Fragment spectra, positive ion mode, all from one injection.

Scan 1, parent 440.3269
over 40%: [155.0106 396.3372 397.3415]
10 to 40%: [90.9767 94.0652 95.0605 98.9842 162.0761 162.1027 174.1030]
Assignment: Precursor loses CO2 to 396.3372. Small ions: 174.1030 C10H12N3+, 162.1027 C9H12N3+, 162.0761 C6H12NO4+, 95.0605 C5H7N2+, 94.0652 C6H8N+. Elutes at 5.2 min.

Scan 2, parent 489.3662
over 40%: [169.0950 [C6H14N2NaO2+] 211.1057 [C8H16N2NaO3+] 489.3667 [C27H50N2NaO4+ precursor]]
10 to 40%: [70.0654 [C4H8N+] 95.0857 [C7H11+] 109.1014 [C8H13+] 152.0684 [C6H11NNaO2+] 166.0840 [C7H13NNaO2+]]
up to 10%: [194.0788 [C8H13NNaO3+] 385.1896]
Assignment: Ion formula probably C27H50N2NaO4+. Elutes at 4.5 min.

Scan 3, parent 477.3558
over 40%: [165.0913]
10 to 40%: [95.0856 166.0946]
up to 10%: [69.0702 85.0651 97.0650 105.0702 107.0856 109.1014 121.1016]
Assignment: Small ions: 121.1016 C9H13+, 109.1014 C8H13+, 107.0856 C8H11+, 105.0702 C8H9+, 97.0650 C6H9O+, 95.0856 C7H11+, 69.0702 C5H9+. Elutes at 5.9 min.

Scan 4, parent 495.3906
over 40%: [175.1192 [C6H15N4O2+]]
10 to 40%: [60.0561 70.0654 [C4H8N+] 114.0916 [C6H12NO+] 114.1028 [C5H12N3+] 116.0708 [C5H10NO2+] 158.0814 [C7H12NO3+] 158.0923 [C6H12N3O2+] 495.3901 [C27H51N4O4+ precursor]]
up to 10%: [130.0978 [C5H12N3O+]]
Assignment: Ion formula probably C27H51N4O4+. Elutes at 4.6 min.

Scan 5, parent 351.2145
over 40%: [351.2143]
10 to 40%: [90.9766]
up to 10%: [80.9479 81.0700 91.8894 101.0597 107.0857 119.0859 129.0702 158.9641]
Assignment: Ion formula probably C18H32NaO5+. Another ion of the same compound would help confirm this. Elutes at 4.5 min.

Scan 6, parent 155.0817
over 40%: [69.0451 [C3H5N2+ loss of C4H6O2] 110.0715]
10 to 40%: [70.0655 [C4H8N+ loss of C3H3NO2] 97.0761 [C5H9N2+ loss of C2H2O2] 109.0762 [C6H9N2+ loss of CH2O2] 111.0919 [C6H11N2+ loss of CO2] 112.0871 114.1028 138.1030 155.0817 [C7H11N2O2+ precursor]]
Assignment: Likely formula C7H10N2O2 ([M+H]+, ion C7H11N2O2+). Elutes at 8.0 min.

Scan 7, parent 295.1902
over 40%: [90.9767 137.0601 [C8H9O2+] 277.1800 [C17H25O3+ loss of H2O]]
10 to 40%: [81.0701 [C6H9+] 111.0442 [C6H7O2+] 135.1172 [C10H15+] 138.0635 158.9642 249.1846 [C16H25O2+ loss of CH2O2] 295.1906 [C17H27O4+ precursor]]
Assignment: [M+H]+ of C17H26O4; a weak lead is 6-Gingerol, CCCCCC(O)CC(=O)CCc1ccc(O)c(OC)c1 or something close to it. Elutes at 5.2 min.
Candidates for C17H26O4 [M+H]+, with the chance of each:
6-Gingerol, CCCCCC(O)CC(=O)CCc1ccc(O)c(OC)c1 (0.28)
Nordihydrocapsiate, COc1cc(COC(=O)CCCCCC(C)C)ccc1O (0.04)
other (0.68)

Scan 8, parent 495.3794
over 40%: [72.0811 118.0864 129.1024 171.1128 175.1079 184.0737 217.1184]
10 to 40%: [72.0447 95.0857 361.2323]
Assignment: Candidate ion formulas, none certain: C28H51N2O5+ (score 0.77, explains 91%). Assuming C28H51N2O5+: main product ions: 217.1184 C9H17N2O4+, 175.1079 C7H15N2O3+, 171.1128 C8H15N2O2+, 129.1024 C6H13N2O+, 118.0864 C5H12NO2+, 95.0857 C7H11+, 72.0811 C4H10N+, 72.0447 C3H6NO+. Elutes at 5.1 min.

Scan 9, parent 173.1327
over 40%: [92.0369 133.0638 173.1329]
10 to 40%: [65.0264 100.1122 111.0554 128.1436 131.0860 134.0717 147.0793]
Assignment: Ion formula probably C13H17+. Another ion of the same compound would help confirm this. Much of the strong signal is not assigned to this ion. Elutes at 6.9 min.

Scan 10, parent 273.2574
over 40%: [81.0701 [C6H9+] 91.8878 95.0854 [C7H11+] 97.0649 109.1014 [C8H13+] 113.0599 121.1014 [C9H13+] 149.1327 [C11H17+] 239.1278 273.2579 [C20H33+ precursor]]
Assignment: Ion formula probably C20H33+. Elutes at 6.8 min.

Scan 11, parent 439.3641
over 40%: [158.0925 [C6H12N3O2+] 439.3643 [C24H47N4O3+ precursor]]
10 to 40%: [70.0654 [C4H8N+] 112.0871 [C5H10N3+] 115.0868 [C5H11N2O+] 116.0708 [C5H10NO2+] 160.0969 175.1192 [C6H15N4O2+] 299.2581 [C18H35O3+] 422.3377 [C24H44N3O3+ loss of NH3]]
Assignment: Tentatively the lipid FA 18:1 amide of arginine (C24H46N4O3, [M+H]+). Elutes at 5.0 min.

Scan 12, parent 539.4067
over 40%: [102.0551 [C4H8NO2+] 132.1023 [C6H14NO2+] 219.1339 [C9H19N2O4+] 261.1447 [C11H21N2O5+]]
10 to 40%: [60.0448 [C2H6NO+] 86.0966 [C5H12N+] 197.1287 [C10H17N2O2+] 215.1392 [C10H19N2O3+] 243.1341 [C11H19N2O4+] 262.1480]
Assignment: Ion formula probably C30H55N2O6+. Likely class: Carboxylic acids and derivatives. Elutes at 5.3 min.

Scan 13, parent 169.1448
over 40%: [59.0609 [C2H7N2+] 111.0918 [C6H11N2+ loss of C2H6N2] 124.0872 [C6H10N3+ loss of C2H7N]]
10 to 40%: [83.0605 [C4H7N2+ loss of C4H10N2] 85.0761 [C4H9N2+ loss of C4H8N2] 98.0713 [C4H8N3+ loss of C4H9N] 109.0651 109.0762 [C6H9N2+ loss of C2H8N2] 111.0443 169.1450 [C8H17N4+ precursor]]
Assignment: Likely formula C8H16N4 ([M+H]+, ion C8H17N4+). Elutes at 8.3 min.

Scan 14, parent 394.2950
over 40%: [118.0500 [C4H8NO3+] 394.2960 [C23H40NO4+ precursor]]
10 to 40%: [72.0447 [C3H6NO+]]
up to 10%: [93.0704 [C7H9+] 95.0856 [C7H11+] 150.0273 151.0284 168.1036 294.2433 [C18H32NO2+] 319.3569]
Assignment: Ion formula probably C23H40NO4+. This scan alone may not settle the call. Elutes at 4.7 min.

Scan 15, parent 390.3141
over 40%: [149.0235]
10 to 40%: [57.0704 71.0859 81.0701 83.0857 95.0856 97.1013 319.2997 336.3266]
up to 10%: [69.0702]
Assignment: Small ions: 97.1013 C7H13+, 95.0856 C7H11+, 83.0857 C6H11+, 81.0701 C6H9+, 71.0859 C5H11+, 69.0702 C5H9+, 57.0704 C4H9+. Elutes at 6.5 min.

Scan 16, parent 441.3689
over 40%: [84.0809 [C5H10N+] 130.0866 [C6H12NO2+] 441.3686 [C25H49N2O4+ precursor]]
10 to 40%: [83.0493 [C5H7O+] 90.9767 254.2481 [C16H32NO+] 312.2896 [C19H38NO2+] 375.2120]
up to 10%: [85.0844 95.0857 [C7H11+]]
Assignment: Ion formula probably C25H49N2O4+. Elutes at 4.1 min.
Candidates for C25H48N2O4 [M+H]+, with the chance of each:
6-(dodecanoylamino)-2-(heptanoylamino)hexanoic acid, CCCCCCCCCCCC(=O)NCCCCC(NC(=O)CCCCCC)C(=O)O (0.14)
other (0.86)

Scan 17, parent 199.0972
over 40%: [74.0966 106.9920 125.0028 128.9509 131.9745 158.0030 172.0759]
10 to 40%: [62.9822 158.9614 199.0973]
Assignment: Unassigned. Elutes at 4.3 min.

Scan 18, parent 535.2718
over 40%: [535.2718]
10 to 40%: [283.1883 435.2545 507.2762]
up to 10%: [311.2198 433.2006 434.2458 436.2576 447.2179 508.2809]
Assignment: Precursor loses CO to 507.2762. Elutes at 7.0 min.

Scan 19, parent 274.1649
over 40%: [97.0648 [C6H9O+] 113.0597 [C6H9O2+] 193.1232 [C12H17O2+ loss of CH7NO3] 221.1175 [C13H17O3+ loss of 2 H2O + NH3] 239.1278 [C13H19O4+ loss of H2O + NH3]]
10 to 40%: [95.0857 [C7H11+] 101.0599 [C5H9O2+] 111.0441 [C6H7O2+] 123.0806 [C8H11O+] 183.1021 [C10H15O3+ loss of C3H9NO2]]
Assignment: Ion formula probably C13H24NO5+. The call may need more than this one scan. Elutes at 7.2 min.

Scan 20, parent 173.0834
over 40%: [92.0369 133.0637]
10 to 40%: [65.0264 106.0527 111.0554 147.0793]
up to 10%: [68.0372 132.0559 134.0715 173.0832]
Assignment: Small ions: 132.0559 C7H6N3+. Elutes at 7.5 min.

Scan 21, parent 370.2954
over 40%: [118.0501 [C4H8NO3+] 370.2951 [C21H40NO4+ precursor]]
10 to 40%: [72.0447 [C3H6NO+] 81.0701 [C6H9+] 85.0285 [C4H5O2+] 95.0856 [C7H11+] 270.2430 [C16H32NO2+]]
up to 10%: [90.9765 107.0857 [C8H11+] 109.1014 [C8H13+]]
Assignment: Ion formula probably C21H40NO4+. Elutes at 4.9 min.

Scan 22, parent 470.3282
over 40%: [118.0501 [C4H8NO3+] 146.0636 [C6H12NOS+] 192.0693 [C7H14NO3S+]]
10 to 40%: [98.0601 [C5H8NO+] 133.0320 [C5H9O2S+]]
up to 10%: [72.0447 [C3H6NO+] 190.0715 193.0730 343.2211 435.9548]
Assignment: Ion formula probably C26H48NO4S+. Elutes at 5.6 min.

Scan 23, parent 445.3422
over 40%: [84.0809 [C5H10N+]]
10 to 40%: [81.0700 [C6H9+] 82.0653 [C5H8N+] 95.0857 [C7H11+] 119.0857 [C9H11+] 159.1168 [C12H15+] 381.3264 399.3370 445.3415 [C25H46N2NaO3+ precursor]]
up to 10%: [91.8889]
Assignment: Ion formula probably C25H46N2NaO3+. Another ion of the same compound would help confirm this. Elutes at 5.2 min.

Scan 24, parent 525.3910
over 40%: [102.0551 [C4H8NO2+] 118.0865 [C5H12NO2+] 183.1132 [C9H15N2O2+] 205.1186 [C8H17N2O4+] 229.1183 [C10H17N2O4+] 247.1288 [C10H19N2O5+]]
10 to 40%: [72.0811 [C4H10N+] 84.0446 [C4H6NO+] 159.1130 [C7H15N2O2+] 201.1240 [C9H17N2O3+]]
Assignment: Ion formula probably C29H53N2O6+. Elutes at 5.1 min.

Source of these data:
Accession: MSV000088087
